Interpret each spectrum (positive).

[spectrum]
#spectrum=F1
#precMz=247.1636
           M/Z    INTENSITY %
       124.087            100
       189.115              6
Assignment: Ion formula probably C12H19N6+. This scan alone may not settle the call. (p = 0.85). tR 7.2 min.
Peak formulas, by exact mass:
124.087 C6H10N3+

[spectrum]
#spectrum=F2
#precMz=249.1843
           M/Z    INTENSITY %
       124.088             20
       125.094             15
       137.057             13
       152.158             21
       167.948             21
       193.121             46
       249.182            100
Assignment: Ion formula probably C16H25O2+. This scan alone may not settle the call. (p = 0.80). tR 6.0 min.
Peak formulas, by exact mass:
249.182 C16H25O2+ (precursor)
193.121 C12H17O2+ loss of C4H8
137.057 C8H9O2+
125.094 C8H13O+

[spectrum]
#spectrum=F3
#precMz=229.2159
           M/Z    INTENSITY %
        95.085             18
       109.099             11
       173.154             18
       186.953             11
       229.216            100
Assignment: C14H29O2+; most likely C14H28O2 as [M+H]+. No structure assigned. (p = 0.77). tR 7.0 min.
Ranked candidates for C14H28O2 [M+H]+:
Isobutyl decanoate, CCCCCCCCCC(=O)OCC(C)C, p=37%
Butyl decanoate, CCCCCCCCCC(=O)OCCCC, p=16%
not listed, p=47%
Peak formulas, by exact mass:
229.216 C14H29O2+ (precursor)
173.154 C10H21O2+ loss of C4H8
109.099 C8H13+
95.085 C7H11+

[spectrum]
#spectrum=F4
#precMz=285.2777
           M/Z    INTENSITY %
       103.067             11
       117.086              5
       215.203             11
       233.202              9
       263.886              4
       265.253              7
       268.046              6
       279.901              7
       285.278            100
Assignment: Composition C18H37O2+; not identified further. This scan alone may not settle the call. tR 8.2 min.

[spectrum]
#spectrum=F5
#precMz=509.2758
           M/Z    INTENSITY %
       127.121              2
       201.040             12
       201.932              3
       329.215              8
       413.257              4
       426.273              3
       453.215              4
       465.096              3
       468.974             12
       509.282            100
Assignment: Ion formula probably C29H43NaO4P+. This ion alone may not settle the call. tR 6.9 min.

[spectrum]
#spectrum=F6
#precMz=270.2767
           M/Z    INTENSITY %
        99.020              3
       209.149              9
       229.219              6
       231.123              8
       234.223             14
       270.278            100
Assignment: Ion formula probably C17H36NO+. This scan alone may not settle the call. tR 7.3 min.

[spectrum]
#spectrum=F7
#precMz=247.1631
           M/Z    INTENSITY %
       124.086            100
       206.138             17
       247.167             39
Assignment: Composition C12H19N6+; not identified further. This scan alone may not settle the call. (p = 0.92). tR 7.0 min.
Peak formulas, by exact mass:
247.167 C12H19N6+ (precursor)
206.138 C10H16N5+ loss of C2H3N
124.086 C6H10N3+

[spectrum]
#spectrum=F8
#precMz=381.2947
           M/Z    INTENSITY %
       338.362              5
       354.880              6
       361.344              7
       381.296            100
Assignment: Ion formula probably C21H42NaO4+. This ion alone may not settle the call. tR 7.8 min.

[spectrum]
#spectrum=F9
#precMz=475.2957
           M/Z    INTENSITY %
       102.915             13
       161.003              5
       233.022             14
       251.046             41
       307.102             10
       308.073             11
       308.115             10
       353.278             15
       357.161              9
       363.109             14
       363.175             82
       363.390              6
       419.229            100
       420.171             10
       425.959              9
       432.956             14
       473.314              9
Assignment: Composition C28H44O4P+; not identified further. This scan alone may not settle the call. tR 7.2 min.

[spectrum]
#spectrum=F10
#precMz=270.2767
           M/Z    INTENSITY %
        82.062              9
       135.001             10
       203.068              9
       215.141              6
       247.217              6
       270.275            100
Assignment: Ion formula probably C17H36NO+. This scan alone may not settle the call. tR 8.2 min.

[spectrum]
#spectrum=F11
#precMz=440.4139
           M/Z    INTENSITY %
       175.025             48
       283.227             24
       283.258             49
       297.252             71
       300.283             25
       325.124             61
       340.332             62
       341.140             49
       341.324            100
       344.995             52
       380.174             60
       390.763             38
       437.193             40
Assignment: Ion formula probably C27H54NO3+. This scan alone may not settle the call. tR 6.7 min.

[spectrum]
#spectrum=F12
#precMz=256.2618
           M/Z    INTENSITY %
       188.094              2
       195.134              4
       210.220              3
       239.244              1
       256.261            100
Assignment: Ion formula probably C16H34NO+. This scan alone may not settle the call. tR 8.0 min.

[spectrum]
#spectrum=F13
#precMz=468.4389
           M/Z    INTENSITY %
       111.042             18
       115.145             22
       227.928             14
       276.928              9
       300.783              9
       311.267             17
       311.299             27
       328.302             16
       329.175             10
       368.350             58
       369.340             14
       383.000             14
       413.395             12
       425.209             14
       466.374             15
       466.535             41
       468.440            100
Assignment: Ion formula probably C29H58NO3+. tR 7.4 min.

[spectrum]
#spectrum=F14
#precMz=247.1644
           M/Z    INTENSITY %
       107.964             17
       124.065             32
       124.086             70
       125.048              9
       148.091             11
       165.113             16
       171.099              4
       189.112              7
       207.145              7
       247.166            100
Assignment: Ion formula probably C12H19N6+. This scan alone may not settle the call. (p = 0.90). tR 7.9 min.
Peak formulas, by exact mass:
247.166 C12H19N6+ (precursor)
189.112 C10H13N4+ loss of C2H6N2
165.113 C8H13N4+ loss of C4H6N2
124.086 C6H10N3+

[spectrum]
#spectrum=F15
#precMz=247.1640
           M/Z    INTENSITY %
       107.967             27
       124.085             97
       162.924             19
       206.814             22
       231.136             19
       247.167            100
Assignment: Ion formula probably C12H19N6+. This scan alone may not settle the call. (p = 0.81). tR 6.5 min.
Peak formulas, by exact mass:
247.167 C12H19N6+ (precursor)
231.136 C11H15N6+ loss of CH4
124.085 C6H10N3+

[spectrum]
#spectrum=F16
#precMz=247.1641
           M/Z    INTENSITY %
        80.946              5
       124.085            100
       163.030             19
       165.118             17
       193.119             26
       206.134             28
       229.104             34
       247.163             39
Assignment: Ion formula probably C12H19N6+. This scan alone may not settle the call. (p = 0.73). tR 5.9 min.
Peak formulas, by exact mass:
247.163 C12H19N6+ (precursor)
193.119 C8H13N6+ loss of C4H6
124.085 C6H10N3+

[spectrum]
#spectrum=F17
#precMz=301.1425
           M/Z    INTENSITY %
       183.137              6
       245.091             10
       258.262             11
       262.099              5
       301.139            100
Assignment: Ion formula probably C16H22NaO4+. This scan alone may not settle the call. tR 6.3 min.

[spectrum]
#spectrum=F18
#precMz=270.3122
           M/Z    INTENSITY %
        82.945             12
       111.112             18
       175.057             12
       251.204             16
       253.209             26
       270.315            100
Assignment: Ion formula probably C18H40N+. This scan alone may not settle the call. tR 6.8 min.

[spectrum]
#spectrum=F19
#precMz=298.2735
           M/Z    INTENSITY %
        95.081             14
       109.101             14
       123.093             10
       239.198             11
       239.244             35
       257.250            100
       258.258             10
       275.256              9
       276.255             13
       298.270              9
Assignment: Composition C18H36NO2+; not identified further. This scan alone may not settle the call. Some main peaks are unassigned, so the spectrum may be mixed. tR 7.6 min.

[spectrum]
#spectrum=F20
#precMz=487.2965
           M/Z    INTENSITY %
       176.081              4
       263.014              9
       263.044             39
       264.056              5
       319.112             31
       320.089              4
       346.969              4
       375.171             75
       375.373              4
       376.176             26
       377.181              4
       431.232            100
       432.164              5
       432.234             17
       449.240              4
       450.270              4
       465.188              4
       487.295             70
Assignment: Tentatively CC(C)(C)c1cc2c(c(C(C)(C)C)c1)OP(=O)(O)Oc1c(cc(C(C)(C)C)cc1C(C)(C)C)C2 (C29H43O4P, [M+H]+). Likely class: Organic phosphoric acids and derivatives. (p = 0.54). tR 6.9 min.
Ranked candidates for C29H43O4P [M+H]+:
CC(C)(C)c1cc2c(c(C(C)(C)C)c1)OP(=O)(O)Oc1c(cc(C(C)(C)C)cc1C(C)(C)C)C2, p=54%
COP1(=O)Oc2c(cc(C(C)(C)C)cc2C(C)(C)C)-c2cc(C(C)(C)C)cc(C(C)(C)C)c2O1, p=3%
CC(C)(C)c1cc(C(C)(C)C)c2cc1Cc1cc(c(C(C)(C)C)cc1C(C)(C)C)OP(=O)(O)O2, p=3%
not listed, p=40%
Peak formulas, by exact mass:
487.295 C29H44O4P+ (precursor)
431.232 C25H36O4P+ loss of C4H8
375.171 C21H28O4P+
319.112 C17H20O4P+
263.044 C13H12O4P+

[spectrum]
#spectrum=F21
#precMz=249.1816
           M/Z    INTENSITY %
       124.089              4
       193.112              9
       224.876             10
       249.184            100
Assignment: Ion formula probably C16H25O2+. This scan alone may not settle the call. tR 5.9 min.

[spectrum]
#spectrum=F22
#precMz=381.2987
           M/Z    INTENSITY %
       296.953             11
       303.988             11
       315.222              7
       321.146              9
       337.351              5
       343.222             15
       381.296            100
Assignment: Composition C21H42NaO4+; not identified further. This ion alone may not settle the call. tR 7.8 min.

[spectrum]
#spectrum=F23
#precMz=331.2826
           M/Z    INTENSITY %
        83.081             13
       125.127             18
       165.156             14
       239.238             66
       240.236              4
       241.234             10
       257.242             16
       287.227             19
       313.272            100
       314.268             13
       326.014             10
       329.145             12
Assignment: Likely the lipid MG 16:0 (C19H38O4, [M+H]+). (p = 0.76). tR 7.2 min.
Peak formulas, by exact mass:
313.272 C19H37O3+ loss of H2O
239.238 C16H31O+ loss of C3H8O3

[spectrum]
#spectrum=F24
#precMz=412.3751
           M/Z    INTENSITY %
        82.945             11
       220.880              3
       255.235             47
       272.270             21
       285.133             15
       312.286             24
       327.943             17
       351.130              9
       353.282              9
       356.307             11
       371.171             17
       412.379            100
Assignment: Composition C25H50NO3+; not identified further. This scan alone may not settle the call. tR 6.0 min.

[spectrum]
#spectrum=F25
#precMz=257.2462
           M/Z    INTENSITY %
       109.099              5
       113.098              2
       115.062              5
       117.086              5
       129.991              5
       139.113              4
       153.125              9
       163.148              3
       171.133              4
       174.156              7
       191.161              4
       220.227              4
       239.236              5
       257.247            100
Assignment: Ion formula probably C16H33O2+. tR 7.6 min.

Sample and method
Organism: Staphylococcus aureus
Mass spectrometer: maXis
Study design: Staphylococcus aureus isolates were obtained from patients with atopic dermatitis, from lesional and nonlesional skin sites. Extracts were analysed by LC-MS/MS to profile the metabolites of the isolates.
Extract: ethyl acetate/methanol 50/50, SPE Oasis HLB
Material: bacterial isolate extract
Clinical group: atopic dermatitis
Title: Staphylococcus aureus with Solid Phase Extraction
